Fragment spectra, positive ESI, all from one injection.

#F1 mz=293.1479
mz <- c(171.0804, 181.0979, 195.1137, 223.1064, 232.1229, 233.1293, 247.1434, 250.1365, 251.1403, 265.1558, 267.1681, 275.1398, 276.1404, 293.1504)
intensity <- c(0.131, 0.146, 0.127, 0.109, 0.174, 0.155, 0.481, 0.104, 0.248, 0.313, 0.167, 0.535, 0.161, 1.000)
Neutral losses: CH2O2 to 247.1434. Formula candidates: C15H21N2O4+ (71% of fragment height). Top candidate: [M+H]+ of C15H20N2O4. Under C15H21N2O4+: fragment formulas: 275.1398 C15H19N2O3+, 265.1558 C14H21N2O3+, 251.1403 C13H19N2O3+, 247.1434 C14H19N2O2+, 233.1293 C13H17N2O2+, 223.1064 C11H15N2O3+, 195.1137 C10H15N2O2+, 181.0979 C9H13N2O2+, 171.0804 C12H11O+. Retention time: 10.1 min.

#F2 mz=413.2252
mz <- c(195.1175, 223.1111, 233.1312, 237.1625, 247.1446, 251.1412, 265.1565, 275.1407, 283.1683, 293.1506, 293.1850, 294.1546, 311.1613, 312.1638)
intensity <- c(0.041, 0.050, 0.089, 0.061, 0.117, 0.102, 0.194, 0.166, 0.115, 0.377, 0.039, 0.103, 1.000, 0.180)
Formula candidates: C20H33N2O7+ (94% of fragment height). Retention time: 10.1 min.

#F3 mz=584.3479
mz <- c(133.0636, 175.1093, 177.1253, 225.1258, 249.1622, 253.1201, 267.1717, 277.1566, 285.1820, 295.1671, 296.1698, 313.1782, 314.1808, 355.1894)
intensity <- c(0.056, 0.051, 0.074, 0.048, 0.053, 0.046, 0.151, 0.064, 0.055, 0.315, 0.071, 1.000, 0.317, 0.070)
Best ion formula, uncertain: C32H51NNaO7+. This ion alone may not settle the call. (p = 0.88). Retention time: 10.1 min.

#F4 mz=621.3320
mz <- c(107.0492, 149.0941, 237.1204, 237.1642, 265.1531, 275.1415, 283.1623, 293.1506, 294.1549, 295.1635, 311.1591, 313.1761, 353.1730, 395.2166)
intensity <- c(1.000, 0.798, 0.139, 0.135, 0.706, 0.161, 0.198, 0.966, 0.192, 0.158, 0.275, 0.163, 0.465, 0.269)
No annotation. Retention time: 10.1 min.

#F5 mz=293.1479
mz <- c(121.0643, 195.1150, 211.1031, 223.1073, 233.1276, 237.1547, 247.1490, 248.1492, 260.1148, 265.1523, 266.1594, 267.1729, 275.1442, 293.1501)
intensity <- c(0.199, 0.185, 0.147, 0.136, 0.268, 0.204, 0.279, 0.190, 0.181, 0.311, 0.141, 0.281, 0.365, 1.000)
Neutral losses: CO to 265.1523, C2H4O2 to 233.1276. Retention time: 10.1 min.

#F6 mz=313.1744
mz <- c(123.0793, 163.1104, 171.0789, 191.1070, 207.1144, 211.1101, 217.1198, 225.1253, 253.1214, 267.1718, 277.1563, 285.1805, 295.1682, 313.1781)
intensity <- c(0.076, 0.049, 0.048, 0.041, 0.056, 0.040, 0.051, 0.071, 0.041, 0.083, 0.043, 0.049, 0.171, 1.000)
Neutral losses: CO to 285.1805. Formula candidates: C15H25N2O5+ (87% of fragment height). Top candidate: [M+H]+ of C15H24N2O5. Under C15H25N2O5+: assigned ions: 295.1682 C15H23N2O4+, 285.1805 C14H25N2O4+, 277.1563 C15H21N2O3+, 267.1718 C14H23N2O3+, 225.1253 C11H17N2O3+, 207.1144 C11H15N2O2+, 191.1070 C12H15O2+, 171.0789 C12H11O+, 163.1104 C11H15O+, 123.0793 C8H11O+. Retention time: 10.1 min.

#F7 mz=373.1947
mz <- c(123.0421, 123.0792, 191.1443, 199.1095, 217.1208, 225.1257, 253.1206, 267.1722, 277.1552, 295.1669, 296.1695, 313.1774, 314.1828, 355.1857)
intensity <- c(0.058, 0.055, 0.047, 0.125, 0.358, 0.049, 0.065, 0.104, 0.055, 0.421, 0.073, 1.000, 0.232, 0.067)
Formula candidates: C17H29N2O7+ (97% of fragment height). Retention time: 10.2 min.

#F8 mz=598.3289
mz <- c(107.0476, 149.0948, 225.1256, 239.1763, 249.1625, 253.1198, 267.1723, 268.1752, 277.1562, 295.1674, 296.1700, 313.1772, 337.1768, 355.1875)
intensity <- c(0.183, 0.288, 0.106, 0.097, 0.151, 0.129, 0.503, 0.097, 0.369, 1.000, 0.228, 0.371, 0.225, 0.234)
Best ion formula, uncertain: C34H48NO8+. (p = 0.59). Retention time: 10.2 min.
Assigned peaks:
- 355.1875 C22H27O4+
- 337.1768 C22H25O3+
- 313.1772 C20H25O3+
- 295.1674 C20H23O2+
- 277.1562 C20H21O+
- 267.1723 C19H23O+
- 253.1198 C17H17O2+
- 249.1625 C19H21+
- 239.1763 C18H23+
- 225.1256 C16H17O+
- 149.0948 C10H13O+
- 107.0476 C7H7O+

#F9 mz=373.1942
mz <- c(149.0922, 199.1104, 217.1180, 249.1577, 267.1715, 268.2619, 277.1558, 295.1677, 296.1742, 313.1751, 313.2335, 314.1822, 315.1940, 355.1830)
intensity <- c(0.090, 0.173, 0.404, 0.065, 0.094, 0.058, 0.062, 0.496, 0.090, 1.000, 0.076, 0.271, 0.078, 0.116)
Neutral losses: H2O to 355.1830, C2H4O2 to 313.1751. Formula candidates: C17H29N2O7+ (90% of fragment height). Retention time: 10.2 min.

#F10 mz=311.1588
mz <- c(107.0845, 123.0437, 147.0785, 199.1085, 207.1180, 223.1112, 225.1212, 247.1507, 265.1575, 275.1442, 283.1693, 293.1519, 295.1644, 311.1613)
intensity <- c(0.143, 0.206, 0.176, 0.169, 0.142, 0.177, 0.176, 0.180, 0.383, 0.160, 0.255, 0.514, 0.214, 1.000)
Formula candidates: C13H28O6P+ (73% of fragment height). Retention time: 10.3 min.

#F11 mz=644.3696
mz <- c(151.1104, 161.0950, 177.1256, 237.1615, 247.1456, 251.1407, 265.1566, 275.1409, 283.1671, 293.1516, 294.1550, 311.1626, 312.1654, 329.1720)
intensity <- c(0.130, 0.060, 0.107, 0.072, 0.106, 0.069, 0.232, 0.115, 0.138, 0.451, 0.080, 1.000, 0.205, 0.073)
Formula candidates: C29H60NO10P2+ (100% of fragment height). Retention time: 10.4 min.

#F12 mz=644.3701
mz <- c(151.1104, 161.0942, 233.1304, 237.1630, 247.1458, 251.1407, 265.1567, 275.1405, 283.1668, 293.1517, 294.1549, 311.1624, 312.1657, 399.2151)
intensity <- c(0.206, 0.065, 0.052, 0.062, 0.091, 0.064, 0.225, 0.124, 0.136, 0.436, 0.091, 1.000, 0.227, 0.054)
Formula candidates: C29H60NO10P2+ (100% of fragment height). Retention time: 10.4 min.

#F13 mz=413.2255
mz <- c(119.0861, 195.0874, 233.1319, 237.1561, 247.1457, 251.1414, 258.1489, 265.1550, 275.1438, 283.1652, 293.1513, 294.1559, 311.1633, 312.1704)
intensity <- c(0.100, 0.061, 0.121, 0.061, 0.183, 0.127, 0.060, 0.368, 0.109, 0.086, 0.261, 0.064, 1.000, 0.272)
No confident match or formula. Retention time: 10.4 min.

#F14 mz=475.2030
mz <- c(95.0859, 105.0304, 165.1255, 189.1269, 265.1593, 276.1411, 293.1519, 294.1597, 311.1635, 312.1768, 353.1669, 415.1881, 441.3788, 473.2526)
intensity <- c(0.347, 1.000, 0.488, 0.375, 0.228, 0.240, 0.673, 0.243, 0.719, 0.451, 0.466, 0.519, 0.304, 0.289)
Fragments with one fitting formula: 95.0859 C7H11+. Retention time: 10.5 min.

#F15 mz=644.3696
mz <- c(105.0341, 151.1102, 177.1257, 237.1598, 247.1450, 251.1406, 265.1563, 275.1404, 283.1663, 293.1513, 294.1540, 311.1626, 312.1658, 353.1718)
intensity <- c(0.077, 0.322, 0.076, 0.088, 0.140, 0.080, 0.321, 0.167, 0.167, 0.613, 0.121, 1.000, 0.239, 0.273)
Formula candidates: C29H60NO10P2+ (100% of fragment height). Retention time: 10.5 min.

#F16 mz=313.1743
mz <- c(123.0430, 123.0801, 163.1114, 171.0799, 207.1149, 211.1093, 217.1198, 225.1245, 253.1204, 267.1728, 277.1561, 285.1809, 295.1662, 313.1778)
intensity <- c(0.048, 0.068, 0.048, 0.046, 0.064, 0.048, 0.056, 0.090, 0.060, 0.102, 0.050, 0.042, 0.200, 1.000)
Neutral losses: CO to 285.1809. Formula candidates: C15H25N2O5+ (96% of fragment height). Top candidate: [M+H]+ of C15H24N2O5. Under C15H25N2O5+: fragment formulas: 295.1662 C15H23N2O4+, 285.1809 C14H25N2O4+, 277.1561 C15H21N2O3+, 267.1728 C14H23N2O3+, 253.1204 C12H17N2O4+, 225.1245 C11H17N2O3+, 211.1093 C10H15N2O3+, 207.1149 C11H15N2O2+, 171.0799 C12H11O+, 163.1114 C11H15O+, 123.0801 C8H11O+, 123.0430 C7H7O2+. Retention time: 10.6 min.

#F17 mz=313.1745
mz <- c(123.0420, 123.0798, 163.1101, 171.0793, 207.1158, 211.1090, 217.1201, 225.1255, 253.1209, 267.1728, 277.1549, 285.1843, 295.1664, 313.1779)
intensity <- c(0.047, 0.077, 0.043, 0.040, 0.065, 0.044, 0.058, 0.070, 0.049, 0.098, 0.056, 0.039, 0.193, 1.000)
Neutral losses: 2 H2O to 277.1549. Formula candidates: C15H25N2O5+ (77% of fragment height); C13H30O6P+ (86% of fragment height). Top candidate: [M+H]+ of C15H24N2O5. Under C15H25N2O5+: fragments: 295.1664 C15H23N2O4+, 277.1549 C15H21N2O3+, 267.1728 C14H23N2O3+, 225.1255 C11H17N2O3+, 211.1090 C10H15N2O3+, 171.0793 C12H11O+, 163.1101 C11H15O+, 123.0798 C8H11O+, 123.0420 C7H7O2+. Retention time: 10.6 min.

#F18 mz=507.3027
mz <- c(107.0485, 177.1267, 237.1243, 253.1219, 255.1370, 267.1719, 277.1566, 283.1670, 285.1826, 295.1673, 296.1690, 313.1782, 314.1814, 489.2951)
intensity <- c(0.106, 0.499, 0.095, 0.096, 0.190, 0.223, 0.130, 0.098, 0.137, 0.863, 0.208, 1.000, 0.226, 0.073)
Formula candidates: C27H43N2O7+ (100% of fragment height). Retention time: 10.7 min.

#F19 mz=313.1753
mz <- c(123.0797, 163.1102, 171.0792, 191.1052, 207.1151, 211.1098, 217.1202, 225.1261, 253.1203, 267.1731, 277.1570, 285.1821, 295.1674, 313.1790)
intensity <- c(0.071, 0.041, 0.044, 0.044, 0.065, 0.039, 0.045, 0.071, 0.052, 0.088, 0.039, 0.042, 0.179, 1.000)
Neutral losses: CO to 285.1821. Formula candidates: C13H30O6P+ (95% of fragment height). Retention time: 10.7 min.

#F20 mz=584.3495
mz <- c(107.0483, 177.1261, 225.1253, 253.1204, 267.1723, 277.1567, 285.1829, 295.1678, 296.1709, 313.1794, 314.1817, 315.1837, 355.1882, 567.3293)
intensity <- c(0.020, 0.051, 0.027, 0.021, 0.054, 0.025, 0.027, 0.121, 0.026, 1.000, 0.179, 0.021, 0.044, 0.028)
Best ion formula, uncertain: C32H51NNaO7+. This ion alone may not settle the call. (p = 0.90). Retention time: 10.7 min.

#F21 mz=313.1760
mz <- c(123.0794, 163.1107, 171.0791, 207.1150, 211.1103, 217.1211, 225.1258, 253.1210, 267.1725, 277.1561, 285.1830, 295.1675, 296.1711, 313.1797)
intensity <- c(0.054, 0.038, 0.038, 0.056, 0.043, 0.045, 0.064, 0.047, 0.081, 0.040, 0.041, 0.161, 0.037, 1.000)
Best ion formula, uncertain: C20H25O3+. This scan alone may not settle the call. (p = 0.85). Retention time: 10.7 min.
Assigned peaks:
- 313.1797 C20H25O3+ (precursor)
- 295.1675 C20H23O2+ (loss of H2O)
- 285.1830 C19H25O2+ (loss of CO)
- 277.1561 C20H21O+ (loss of 2 H2O)
- 267.1725 C19H23O+ (loss of CH2O2)
- 253.1210 C17H17O2+ (loss of C3H8O)
- 225.1258 C16H17O+ (loss of C4H8O2)
- 217.1211 C14H17O2+ (loss of C6H8O)
- 211.1103 C15H15O+
- 207.1150 C16H15+
- 171.0791 C12H11O+
- 163.1107 C11H15O+
- 123.0794 C8H11O+

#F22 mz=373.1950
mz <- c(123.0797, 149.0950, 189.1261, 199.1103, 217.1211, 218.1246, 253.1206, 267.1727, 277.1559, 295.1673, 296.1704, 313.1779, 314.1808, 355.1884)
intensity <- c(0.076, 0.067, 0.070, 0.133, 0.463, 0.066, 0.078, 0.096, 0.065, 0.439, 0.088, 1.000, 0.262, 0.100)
Formula candidates: C17H29N2O7+ (100% of fragment height). Retention time: 10.7 min.

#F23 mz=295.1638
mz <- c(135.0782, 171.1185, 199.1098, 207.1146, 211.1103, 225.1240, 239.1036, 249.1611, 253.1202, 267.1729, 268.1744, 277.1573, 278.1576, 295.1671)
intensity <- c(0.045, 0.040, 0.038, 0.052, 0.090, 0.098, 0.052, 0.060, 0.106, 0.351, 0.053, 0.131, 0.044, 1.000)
Formula candidates: C15H23N2O4+ (83% of fragment height). Top candidate: [M+H]+ of C15H22N2O4. Under C15H23N2O4+: main product ions: 277.1573 C15H21N2O3+, 267.1729 C14H23N2O3+, 253.1202 C12H17N2O4+, 249.1611 C14H21N2O2+, 239.1036 C11H15N2O4+, 225.1240 C11H17N2O3+, 207.1146 C11H15N2O2+, 199.1098 C14H15O+, 171.1185 C13H15+. Retention time: 10.8 min.

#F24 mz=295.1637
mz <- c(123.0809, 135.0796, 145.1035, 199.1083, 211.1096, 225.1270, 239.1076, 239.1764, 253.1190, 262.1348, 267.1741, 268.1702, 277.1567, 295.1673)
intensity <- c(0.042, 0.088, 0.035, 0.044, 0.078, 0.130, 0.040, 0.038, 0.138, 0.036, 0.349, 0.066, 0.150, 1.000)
Formula candidates: C13H28O5P+ (76% of fragment height). Retention time: 10.9 min.

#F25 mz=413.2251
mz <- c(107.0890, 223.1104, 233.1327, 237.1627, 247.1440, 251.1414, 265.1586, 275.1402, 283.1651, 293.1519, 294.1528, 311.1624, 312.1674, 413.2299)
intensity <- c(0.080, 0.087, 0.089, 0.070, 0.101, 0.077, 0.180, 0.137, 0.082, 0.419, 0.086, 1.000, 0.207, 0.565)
No annotation. Retention time: 10.9 min.

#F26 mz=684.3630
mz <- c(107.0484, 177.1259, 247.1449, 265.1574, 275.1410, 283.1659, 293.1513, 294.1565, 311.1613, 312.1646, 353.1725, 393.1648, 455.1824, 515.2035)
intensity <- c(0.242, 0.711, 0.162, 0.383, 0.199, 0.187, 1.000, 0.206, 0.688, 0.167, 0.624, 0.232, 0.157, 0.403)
No annotation. Retention time: 10.9 min.

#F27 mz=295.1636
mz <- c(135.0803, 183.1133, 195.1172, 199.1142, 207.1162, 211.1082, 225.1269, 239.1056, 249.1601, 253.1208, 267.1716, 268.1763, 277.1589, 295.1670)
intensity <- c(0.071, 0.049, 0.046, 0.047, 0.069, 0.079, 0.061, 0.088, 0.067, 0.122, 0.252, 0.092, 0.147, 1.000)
Neutral losses: CH2O2 to 249.1601. Retention time: 10.9 min.

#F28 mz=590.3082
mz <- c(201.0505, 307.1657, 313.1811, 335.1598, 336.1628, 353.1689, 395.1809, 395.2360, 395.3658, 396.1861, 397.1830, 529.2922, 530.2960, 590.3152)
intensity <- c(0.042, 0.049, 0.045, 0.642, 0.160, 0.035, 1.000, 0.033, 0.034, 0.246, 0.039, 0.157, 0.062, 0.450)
Formula candidates: C28H49NO10P+ (97% of fragment height). Retention time: 10.9 min.

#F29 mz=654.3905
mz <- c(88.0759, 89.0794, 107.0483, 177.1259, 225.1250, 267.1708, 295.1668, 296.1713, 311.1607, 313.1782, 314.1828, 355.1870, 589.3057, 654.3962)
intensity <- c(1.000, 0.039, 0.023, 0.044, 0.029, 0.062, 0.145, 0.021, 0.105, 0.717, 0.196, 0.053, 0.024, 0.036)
Best ion formula, uncertain: C38H56NO8+. (p = 0.51). Retention time: 11.0 min.
Assigned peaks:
- 654.3962 C38H56NO8+ (precursor)
- 355.1870 C22H27O4+
- 313.1782 C20H25O3+
- 311.1607 C20H23O3+
- 295.1668 C20H23O2+
- 267.1708 C19H23O+
- 177.1259 C12H17O+
- 88.0759 C4H10NO+

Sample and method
Organism or sample type: Euphorbia lathyris
Instrument: Maxis II q-TOF
Preparation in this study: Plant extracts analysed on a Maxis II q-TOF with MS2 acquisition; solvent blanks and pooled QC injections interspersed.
Material: stem
Study: Various plant parts
Accession: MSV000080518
